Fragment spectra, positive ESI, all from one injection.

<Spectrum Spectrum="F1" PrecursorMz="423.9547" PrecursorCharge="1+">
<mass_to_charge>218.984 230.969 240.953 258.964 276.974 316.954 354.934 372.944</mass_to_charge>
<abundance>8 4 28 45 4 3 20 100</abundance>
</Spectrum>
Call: Reads as inorganic or metal-containing ion. (p = 0.80). tR 0.6 min.

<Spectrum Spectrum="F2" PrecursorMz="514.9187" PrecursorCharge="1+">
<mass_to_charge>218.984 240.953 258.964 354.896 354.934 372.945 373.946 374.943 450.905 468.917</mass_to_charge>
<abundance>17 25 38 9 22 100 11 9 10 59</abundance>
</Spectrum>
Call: Reads as inorganic or metal-containing ion. (p = 0.80). tR 0.6 min.

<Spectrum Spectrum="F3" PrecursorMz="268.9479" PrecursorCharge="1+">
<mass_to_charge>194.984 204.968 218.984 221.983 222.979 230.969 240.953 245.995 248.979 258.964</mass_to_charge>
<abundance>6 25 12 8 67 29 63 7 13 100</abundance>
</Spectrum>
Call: Reads as inorganic or metal-containing ion. (p = 0.80). tR 0.6 min.

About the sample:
Source given for the study: Ocean Environmental Samples
MS platform: Q Exactive
Sample: method: Q Exactive LC-MS
Data set: 220420 PlumesBlooms EnvMetabOrbi
Tags: Ocean
